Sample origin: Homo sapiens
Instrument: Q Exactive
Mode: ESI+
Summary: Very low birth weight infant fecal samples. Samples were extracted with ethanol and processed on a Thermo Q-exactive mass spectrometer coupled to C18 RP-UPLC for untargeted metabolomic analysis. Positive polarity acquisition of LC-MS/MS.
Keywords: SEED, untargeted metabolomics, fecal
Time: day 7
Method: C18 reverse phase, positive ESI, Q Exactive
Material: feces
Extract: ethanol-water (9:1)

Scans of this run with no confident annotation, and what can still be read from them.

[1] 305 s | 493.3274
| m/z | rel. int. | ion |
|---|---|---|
| 57.0704 | 11 | C4H9+ |
| 71.0131 | 15 | C3H3O2+ |
| 71.0859 | 4 | C5H11+ |
| 89.0234 | 100 | C3H5O3+ |
| 89.0598 | 5 |  |
| 90.0266 | 4 |  |
| 99.0078 | 8 | C4H3O3+ |
| 145.0860 | 45 | C7H13O3+ |
| 146.0894 | 4 |  |
| 317.1588 | 13 |  |
| 373.2221 | 5 |  |
| 447.3492 | 4 |  |
| 493.3292 | 69 | precursor |
-> Best ion formula, uncertain: C30H46NaO4+. This scan alone may not settle the call. (p = 0.75).
Chance of each structure for C30H46O4 [M+Na]+: 0.15 enoxolone, CC1(C(=O)O)CCC2(C)CCC3(C)C(=CC(=O)C4C5(C)CCC(O)C(C)(C)C5CCC43C)C2C1; 0.85 none of these

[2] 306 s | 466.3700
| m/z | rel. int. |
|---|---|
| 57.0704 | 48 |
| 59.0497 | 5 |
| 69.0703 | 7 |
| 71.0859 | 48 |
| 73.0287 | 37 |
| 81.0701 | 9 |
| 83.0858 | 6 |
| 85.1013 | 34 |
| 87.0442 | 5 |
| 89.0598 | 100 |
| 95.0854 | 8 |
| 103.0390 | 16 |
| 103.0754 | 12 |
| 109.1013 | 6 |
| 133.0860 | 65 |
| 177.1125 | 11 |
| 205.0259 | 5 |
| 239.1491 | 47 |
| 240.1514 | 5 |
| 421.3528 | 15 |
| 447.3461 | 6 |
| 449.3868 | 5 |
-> By mass alone: 109.1013 C8H13+, 103.0390 C4H7O3+, 95.0854 C7H11+, 89.0598 C4H9O2+, 87.0442 C4H7O2+, 85.1013 C6H13+, 83.0858 C6H11+, 81.0701 C6H9+, 73.0287 C3H5O2+, 71.0859 C5H11+, 69.0703 C5H9+, 59.0497 C3H7O+, 57.0704 C4H9+. Possible markers: 89.0598 (polyethylene glycol unit). No confident formula. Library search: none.

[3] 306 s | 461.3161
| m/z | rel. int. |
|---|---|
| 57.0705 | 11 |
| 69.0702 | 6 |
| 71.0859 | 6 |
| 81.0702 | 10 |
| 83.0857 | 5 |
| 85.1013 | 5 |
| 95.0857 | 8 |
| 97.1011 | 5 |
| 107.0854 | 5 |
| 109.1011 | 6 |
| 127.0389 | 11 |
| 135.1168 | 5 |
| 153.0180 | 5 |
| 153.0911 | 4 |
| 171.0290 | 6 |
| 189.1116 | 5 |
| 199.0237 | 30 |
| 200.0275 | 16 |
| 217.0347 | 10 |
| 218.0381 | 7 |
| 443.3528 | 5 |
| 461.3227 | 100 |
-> By mass alone: 135.1168 C10H15+, 109.1011 C8H13+, 107.0854 C8H11+, 97.1011 C7H13+, 95.0857 C7H11+, 85.1013 C6H13+, 83.0857 C6H11+, 81.0702 C6H9+, 71.0859 C5H11+, 69.0702 C5H9+, 57.0705 C4H9+. No confident formula. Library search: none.

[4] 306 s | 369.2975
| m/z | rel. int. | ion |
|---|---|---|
| 57.0704 | 4 | C4H9+ |
| 60.0449 | 2 |  |
| 69.0703 | 6 | C5H9+ |
| 71.0858 | 5 | C5H11+ |
| 81.0702 | 5 | C6H9+ |
| 83.0857 | 5 | C6H11+ |
| 85.0398 | 2 |  |
| 85.0764 | 6 |  |
| 86.0602 | 20 |  |
| 86.0965 | 2 |  |
| 95.0490 | 7 | C6H7O+ |
| 95.0856 | 9 | C7H11+ |
| 97.1012 | 5 | C7H13+ |
| 103.0869 | 9 |  |
| 109.1015 | 4 | C8H13+ |
| 135.1169 | 2 | C10H15+ |
| 147.1167 | 2 | C11H15+ |
| 161.1327 | 2 | C12H17+ |
| 310.3109 | 2 |  |
| 326.3072 | 2 |  |
| 335.2938 | 4 |  |
| 369.2982 | 100 | precursor |
-> Best ion formula, uncertain: C22H41O4+. This scan alone may not settle the call. (p = 0.52)

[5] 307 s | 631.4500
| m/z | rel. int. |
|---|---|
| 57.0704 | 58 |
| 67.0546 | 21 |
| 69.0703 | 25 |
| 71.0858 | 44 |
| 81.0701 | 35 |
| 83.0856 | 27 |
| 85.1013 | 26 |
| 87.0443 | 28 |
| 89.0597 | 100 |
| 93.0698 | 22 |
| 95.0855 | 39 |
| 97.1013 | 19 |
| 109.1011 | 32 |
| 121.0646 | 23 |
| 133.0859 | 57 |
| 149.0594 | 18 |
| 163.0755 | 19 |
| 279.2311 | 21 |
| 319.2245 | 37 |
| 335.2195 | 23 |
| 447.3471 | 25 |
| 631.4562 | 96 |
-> By mass alone: 109.1011 C8H13+, 97.1013 C7H13+, 95.0855 C7H11+, 93.0698 C7H9+, 89.0597 C4H9O2+, 87.0443 C4H7O2+, 85.1013 C6H13+, 83.0856 C6H11+, 81.0701 C6H9+, 71.0858 C5H11+, 69.0703 C5H9+, 67.0546 C5H7+, 57.0704 C4H9+. Possible markers: 89.0597 (polyethylene glycol unit). No confident formula. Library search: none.

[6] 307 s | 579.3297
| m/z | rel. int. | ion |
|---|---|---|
| 55.0183 | 5 | C3H3O+ |
| 145.0049 | 5 | C5H6O3P+ |
| 152.9949 | 13 | C3H6O5P+ |
| 162.9792 | 15 | C4H4O5P+ |
| 180.9897 | 90 | C4H6O6P+ |
| 191.0103 | 5 | C6H8O5P+ |
| 216.9898 | 8 | C7H6O6P+ |
| 219.0056 | 15 | C7H8O6P+ |
| 235.0003 | 43 | C7H8O7P+ |
| 237.0523 | 16 | C8H14O6P+ |
| 244.9845 | 18 | C8H6O7P+ |
| 262.9950 | 100 | C8H8O8P+ |
| 263.9984 | 7 |  |
| 293.1145 | 6 | C12H22O6P+ |
| 319.0575 | 19 |  |
| 375.1205 | 9 |  |
| 393.1314 | 6 | C16H26O9P+ (C12H26O lost) |
| 449.1937 | 9 | C20H34O9P+ (C8H18O lost) |
-> C28H52O10P+; most likely C28H51O10P as [M+H]+. No structure assigned. (p = 0.86).
Chance of each structure for C28H51O10P [M+H]+: 0.18 CCCCOC(=O)CC(C(=O)OCCCC)P(=O)(OCCCC)C(CC(=O)OCCCC)C(=O)OCCCC (in silico); 0.82 none of these

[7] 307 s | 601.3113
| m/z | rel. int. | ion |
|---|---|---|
| 177.0289 | 12 | C4H11NaO4P+ |
| 179.0680 | 45 | C8H12NaO3+ |
| 180.0714 | 4 |  |
| 213.0288 | 12 | C7H11NaO4P+ |
| 215.0447 | 4 | C7H13NaO4P+ |
| 241.0242 | 3 | C8H11NaO5P+ |
| 259.0340 | 48 | C8H13NaO6P+ |
| 260.0372 | 4 |  |
| 287.1019 | 4 | C11H21NaO5P+ |
| 315.0962 | 70 | C12H21NaO6P+ |
| 316.1001 | 9 |  |
| 369.1076 | 3 | C15H23NaO7P+ |
| 443.1809 | 6 | C19H33NaO8P+ (C9H18O2 lost) |
| 471.1757 | 8 | C20H33NaO9P+ (C8H18O lost) |
| 499.2433 | 20 |  |
| 500.2455 | 5 |  |
| 501.2578 | 3 | C23H43NaO8P+ (C5H8O2 lost) |
| 527.2380 | 16 | C24H41NaO9P+ (C4H10O lost) |
| 528.2433 | 3 |  |
| 545.2490 | 10 | C24H43NaO10P+ (C4H8 lost) |
| 601.3114 | 100 | precursor |
-> C28H51NaO10P+; most likely C28H51O10P as [M+Na]+. No structure assigned. (p = 0.84)

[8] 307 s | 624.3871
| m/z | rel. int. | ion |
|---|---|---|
| 55.0184 | 4 | C3H3O+ |
| 57.0704 | 4 | C4H9+ |
| 152.9948 | 12 | C3H6O5P+ |
| 162.9792 | 13 | C4H4O5P+ |
| 180.9897 | 94 | C4H6O6P+ |
| 191.0105 | 4 | C6H8O5P+ |
| 216.9898 | 8 | C7H6O6P+ |
| 219.0054 | 15 | C7H8O6P+ |
| 235.0003 | 41 | C7H8O7P+ |
| 237.0523 | 17 | C8H14O6P+ |
| 244.9846 | 17 | C8H6O7P+ |
| 262.9950 | 100 | C8H8O8P+ |
| 263.9984 | 8 |  |
| 293.1143 | 8 | C12H22O6P+ |
| 319.0575 | 19 | C12H16O8P+ |
| 375.1207 | 11 |  |
| 393.1310 | 7 |  |
| 449.1936 | 21 |  |
| 450.1972 | 4 |  |
| 505.2560 | 6 |  |
-> Best ion formula, uncertain: C30H59NO10P+. (p = 0.67)

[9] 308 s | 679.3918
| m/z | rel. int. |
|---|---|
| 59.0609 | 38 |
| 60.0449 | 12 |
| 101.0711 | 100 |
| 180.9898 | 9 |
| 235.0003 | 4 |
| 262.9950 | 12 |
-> By mass alone: 101.0711 C4H9N2O+, 60.0449 C2H6NO+, 59.0609 C2H7N2+. No confident formula. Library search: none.

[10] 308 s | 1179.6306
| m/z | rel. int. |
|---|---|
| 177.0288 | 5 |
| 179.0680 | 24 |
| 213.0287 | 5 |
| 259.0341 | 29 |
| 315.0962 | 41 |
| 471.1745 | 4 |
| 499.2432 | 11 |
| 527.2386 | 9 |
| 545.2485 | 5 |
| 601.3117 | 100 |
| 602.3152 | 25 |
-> The ion is C56H102NaO20P2+. This ion alone may not settle the call. Much of the strong signal is not assigned to this ion.

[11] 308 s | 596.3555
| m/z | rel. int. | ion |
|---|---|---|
| 57.0704 | 6 | C4H9+ |
| 152.9948 | 13 | C3H6O5P+ |
| 162.9792 | 15 | C4H4O5P+ |
| 180.9898 | 100 | C4H6O6P+ |
| 181.9930 | 4 |  |
| 191.0104 | 5 | C6H8O5P+ |
| 216.9898 | 6 | C7H6O6P+ |
| 219.0055 | 13 | C7H8O6P+ |
| 235.0004 | 37 | C7H8O7P+ |
| 237.0524 | 16 | C8H14O6P+ |
| 244.9846 | 16 | C8H6O7P+ |
| 262.9950 | 89 | C8H8O8P+ |
| 263.9985 | 7 |  |
| 293.1146 | 8 | C12H22O6P+ |
| 319.0577 | 18 | C12H16O8P+ |
| 375.1206 | 12 |  |
| 393.1312 | 8 |  |
| 447.3471 | 4 |  |
| 449.1938 | 20 |  |
-> Best ion formula, uncertain: C28H55NO10P+. (p = 0.64)

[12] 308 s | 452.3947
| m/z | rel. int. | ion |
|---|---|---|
| 57.0704 | 26 | C4H9+ |
| 59.0496 | 4 | C3H7O+ |
| 71.0859 | 28 | C5H11+ |
| 73.0652 | 4 | C4H9O+ |
| 85.1014 | 18 | C6H13+ |
| 89.0598 | 100 |  |
| 97.1013 | 5 | C7H13+ |
| 103.0754 | 5 | C5H11O2+ |
| 133.0860 | 50 |  |
| 177.1122 | 9 |  |
| 239.1491 | 18 | C10H23O6+ |
| 417.3369 | 4 |  |
| 435.3690 | 14 | C24H51O6+ (NH3 lost) |
| 436.3716 | 5 |  |
-> [M+NH4]+ of C24H50O6; a weak lead is CCCCCCCCCCCCCCOCCOCCOCCOCCOCCO or something close to it. (p = 0.55).
Chance of each structure for C24H50O6 [M+NH4]+: 0.55 CCCCCCCCCCCCCCOCCOCCOCCOCCOCCO; 0.45 none of these

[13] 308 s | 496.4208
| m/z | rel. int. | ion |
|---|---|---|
| 57.0704 | 35 | C4H9+ |
| 59.0497 | 10 | C3H7O+ |
| 69.0703 | 6 | C5H9+ |
| 71.0859 | 35 | C5H11+ |
| 73.0652 | 5 | C4H9O+ |
| 81.0701 | 7 | C6H9+ |
| 83.0857 | 9 | C6H11+ |
| 85.1014 | 25 | C6H13+ |
| 89.0598 | 100 |  |
| 95.0856 | 10 | C7H11+ |
| 97.1012 | 8 | C7H13+ |
| 103.0754 | 12 | C5H11O2+ |
| 109.1013 | 6 | C8H13+ |
| 133.0860 | 51 |  |
| 177.1125 | 13 |  |
| 277.2165 | 9 |  |
| 283.1749 | 11 | C12H27O7+ |
| 295.2257 | 5 |  |
| 425.3426 | 5 |  |
| 443.3525 | 14 |  |
| 447.3465 | 5 |  |
| 479.3945 | 10 | C26H55O7+ (NH3 lost) |
-> Best ion formula, uncertain: C26H58NO7+. (p = 0.52).
Chance of each structure for C26H54O7 [M+NH4]+: 0.22 CCCCCCCCCCCCCOCCOCCOCCOCCOCCOCCOC; 0.04 3,6,9,12,15,18-Hexaoxadotriacontan-1-ol, CCCCCCCCCCCCCCOCCOCCOCCOCCOCCOCCO; 0.74 none of these

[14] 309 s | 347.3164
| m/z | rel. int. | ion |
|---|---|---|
| 57.0704 | 28 | C4H9+ |
| 71.0859 | 30 | C5H11+ |
| 85.1014 | 16 | C6H13+ |
| 89.0598 | 100 |  |
| 90.0631 | 4 |  |
| 107.0703 | 5 | C4H11O3+ |
| 133.0861 | 16 |  |
| 151.0967 | 31 | C6H15O4+ (C14H28 lost) |
-> [M+H]+ of C20H42O4; probably 2-[2-(2-tetradecoxyethoxy)ethoxy]ethanol, CCCCCCCCCCCCCCOCCOCCOCCO or a near isomer. (p = 0.71).
Chance of each structure for C20H42O4 [M+H]+: 0.71 2-[2-(2-tetradecoxyethoxy)ethoxy]ethanol, CCCCCCCCCCCCCCOCCOCCOCCO; 0.29 none of these

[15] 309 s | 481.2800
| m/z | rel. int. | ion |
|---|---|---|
| 57.0340 | 18 | C3H5O+ |
| 57.0704 | 33 | C4H9+ |
| 59.0496 | 18 | C3H7O+ |
| 69.0703 | 6 | C5H9+ |
| 71.0859 | 30 | C5H11+ |
| 81.0701 | 9 | C6H9+ |
| 83.0857 | 7 | C6H11+ |
| 85.1013 | 20 | C6H13+ |
| 87.0442 | 100 | C4H7O2+ |
| 89.0598 | 53 | C4H9O2+ |
| 95.0855 | 7 | C7H11+ |
| 117.0911 | 7 | C6H13O2+ |
| 131.0704 | 9 | C6H11O3+ |
| 133.0860 | 29 | C6H13O3+ |
| 157.1225 | 9 | C9H17O2+ |
| 177.1129 | 9 | C8H17O4+ |
| 195.1230 | 8 | C8H19O5+ |
| 239.1488 | 6 | C10H23O6+ |
| 283.1748 | 6 | C12H27O7+ (C12H15NaO lost) |
| 444.3558 | 8 |  |
| 447.3489 | 8 |  |
| 481.2759 | 60 | precursor |
-> C24H42NaO8+; most likely C24H42O8 as [M+Na]+. No structure assigned. This ion alone may not settle the call. (p = 0.79)

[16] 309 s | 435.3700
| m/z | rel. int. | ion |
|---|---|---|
| 57.0704 | 42 | C4H9+ |
| 59.0497 | 4 | C3H7O+ |
| 69.0703 | 6 | C5H9+ |
| 71.0859 | 40 | C5H11+ |
| 81.0702 | 6 | C6H9+ |
| 83.0857 | 8 | C6H11+ |
| 85.1014 | 28 | C6H13+ |
| 87.0442 | 75 | C4H7O2+ |
| 89.0598 | 100 |  |
| 95.0854 | 7 | C7H11+ |
| 97.1013 | 6 | C7H13+ |
| 109.1013 | 6 | C8H13+ |
| 131.0704 | 4 | C6H11O3+ |
| 133.0860 | 44 |  |
| 151.0967 | 31 | C6H15O4+ |
| 177.1123 | 6 |  |
| 195.1231 | 16 | C8H19O5+ |
| 239.1487 | 6 | C10H23O6+ (C14H28 lost) |
| 333.3007 | 16 | C19H41O4+ (C5H10O2 lost) |
| 391.3427 | 13 | C22H47O5+ (C2H4O lost) |
| 417.3368 | 11 |  |
| 418.3394 | 4 |  |
-> Best ion formula, uncertain: C24H51O6+. (p = 0.55).
Chance of each structure for C24H50O6 [M+H]+: 0.43 CCCCCCCCCCCCCCOCCOCCOCCOCCOCCO; 0.57 none of these

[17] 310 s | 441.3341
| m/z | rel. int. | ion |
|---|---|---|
| 57.0704 | 9 | C4H9+ |
| 59.0496 | 6 | C3H7O+ |
| 69.0702 | 11 | C5H9+ |
| 81.0701 | 14 | C6H9+ |
| 83.0856 | 7 | C6H11+ |
| 95.0856 | 20 | C7H11+ |
| 97.1013 | 8 | C7H13+ |
| 107.0857 | 8 | C8H11+ |
| 109.1012 | 13 | C8H13+ |
| 121.1013 | 12 | C9H13+ |
| 123.1169 | 7 | C9H15+ |
| 133.1013 | 7 | C10H13+ |
| 135.0806 | 6 | C9H11O+ |
| 135.1169 | 7 | C10H15+ |
| 137.1323 | 7 | C10H17+ |
| 285.1852 | 15 | C19H25O2+ (C10H20O lost) |
| 327.2674 | 6 | C23H35O+ (C6H10O2 lost) |
| 340.2766 | 19 | C24H36O+• |
| 341.2837 | 24 | C24H37O+ (C5H8O2 lost) |
| 423.3258 | 100 | C29H43O2+ (H2O lost) |
| 424.3294 | 33 |  |
| 441.3354 | 68 | precursor |
-> C29H45O3+; most likely C29H44O3 as [M+H]+. No structure assigned. (p = 0.86)

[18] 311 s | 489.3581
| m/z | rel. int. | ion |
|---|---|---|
| 57.0704 | 49 | C4H9+ |
| 69.0703 | 39 | C5H9+ |
| 71.0859 | 24 | C5H11+ |
| 81.0702 | 34 | C6H9+ |
| 83.0857 | 34 | C6H11+ |
| 87.0442 | 19 | C4H7O2+ |
| 89.0598 | 100 |  |
| 93.0701 | 22 | C7H9+ |
| 95.0855 | 49 | C7H11+ |
| 97.1014 | 23 | C7H13+ |
| 107.0857 | 22 | C8H11+ |
| 109.1012 | 33 | C8H13+ |
| 121.1014 | 27 | C9H13+ |
| 133.0860 | 43 |  |
| 143.0703 | 41 | C7H11O3+ |
| 199.0966 | 28 | C10H15O4+ |
| 309.2783 | 95 | C20H37O2+ (C10H12O3 lost) |
| 313.2740 | 30 | C19H37O3+ (C11H12O2 lost) |
| 455.3371 | 42 |  |
| 471.3474 | 73 | C30H47O4+ (H2O lost) |
| 472.3484 | 22 |  |
| 489.3544 | 23 | precursor |
-> Best ion formula, uncertain: C30H49O5+. (p = 0.81)

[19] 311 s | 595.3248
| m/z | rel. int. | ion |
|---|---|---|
| 57.0704 | 33 | C4H9+ |
| 71.0131 | 9 | C3H3O2+ |
| 89.0235 | 44 | C3H5O3+ |
| 98.9843 | 9 | H4O4P+ |
| 99.0078 | 69 | C4H3O3+ |
| 117.0184 | 10 | C4H5O4+ |
| 145.0860 | 5 | C7H13O3+ |
| 152.9949 | 20 | C3H6O5P+ |
| 155.0704 | 10 | C8H11O3+ |
| 162.9792 | 17 | C4H4O5P+ |
| 173.0811 | 7 | C8H13O4+ |
| 180.9898 | 100 | C4H6O6P+ |
| 237.0524 | 11 | C8H14O6P+ |
| 253.0471 | 4 | C8H14O7P+ |
| 353.0639 | 4 | C12H18O10P+ |
| 409.1257 | 9 | C16H26O10P+ (C12H26O lost) |
| 447.3476 | 4 |  |
-> Best ion formula, uncertain: C28H52O11P+. (p = 0.65)

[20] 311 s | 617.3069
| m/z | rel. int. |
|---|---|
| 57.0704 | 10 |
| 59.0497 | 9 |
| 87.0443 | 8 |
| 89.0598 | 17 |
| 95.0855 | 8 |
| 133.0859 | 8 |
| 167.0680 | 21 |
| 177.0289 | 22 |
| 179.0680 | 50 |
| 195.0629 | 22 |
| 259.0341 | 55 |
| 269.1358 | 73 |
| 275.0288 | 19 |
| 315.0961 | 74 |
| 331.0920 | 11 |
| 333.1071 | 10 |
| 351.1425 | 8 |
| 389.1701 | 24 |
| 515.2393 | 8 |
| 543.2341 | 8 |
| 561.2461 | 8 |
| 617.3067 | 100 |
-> Neutral losses: C4H8 to 561.2461. By mass alone: 95.0855 C7H11+, 89.0598 C4H9O2+, 87.0443 C4H7O2+, 59.0497 C3H7O+, 57.0704 C4H9+. Possible markers: 89.0598 (polyethylene glycol unit). No confident formula. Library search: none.

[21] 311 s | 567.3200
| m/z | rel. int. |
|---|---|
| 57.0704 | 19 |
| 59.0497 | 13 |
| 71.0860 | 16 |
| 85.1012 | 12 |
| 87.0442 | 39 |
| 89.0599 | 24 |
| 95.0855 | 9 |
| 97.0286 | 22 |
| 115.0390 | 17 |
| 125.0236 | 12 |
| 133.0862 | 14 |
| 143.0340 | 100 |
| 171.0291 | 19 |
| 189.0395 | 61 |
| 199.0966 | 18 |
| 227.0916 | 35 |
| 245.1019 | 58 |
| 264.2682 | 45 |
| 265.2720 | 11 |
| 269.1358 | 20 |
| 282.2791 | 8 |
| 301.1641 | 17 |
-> By mass alone: 133.0862 C6H13O3+, 125.0236 C6H5O3+, 115.0390 C5H7O3+, 95.0855 C7H11+, 89.0599 C4H9O2+, 87.0442 C4H7O2+, 85.1012 C6H13+, 71.0860 C5H11+, 59.0497 C3H7O+, 57.0704 C4H9+. Possible markers: 89.0599 (polyethylene glycol unit). No confident formula. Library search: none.

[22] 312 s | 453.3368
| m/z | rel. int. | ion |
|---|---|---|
| 57.0704 | 34 | C4H9+ |
| 59.0497 | 41 | C3H7O+ |
| 69.0703 | 11 | C5H9+ |
| 71.0859 | 30 | C5H11+ |
| 81.0702 | 11 | C6H9+ |
| 83.0857 | 8 | C6H11+ |
| 85.1013 | 19 | C6H13+ |
| 89.0598 | 46 |  |
| 95.0855 | 17 | C7H11+ |
| 103.0755 | 49 | C5H11O2+ |
| 109.1013 | 12 | C8H13+ |
| 121.1012 | 10 | C9H13+ |
| 133.0858 | 19 |  |
| 147.1017 | 15 | C7H15O3+ |
| 187.1119 | 11 | C13H15O+ |
| 253.1650 | 13 |  |
| 325.2519 | 18 | C23H33O+ (C7H12O2 lost) |
| 340.2764 | 100 | C24H36O+• |
| 341.2794 | 26 |  |
| 417.3155 | 8 | C30H41O+ (2 H2O lost) |
| 435.3242 | 19 | C30H43O2+ (H2O lost) |
| 453.3365 | 95 | precursor |
-> The ion is C30H45O3+. This scan alone may not settle the call. (p = 0.92)
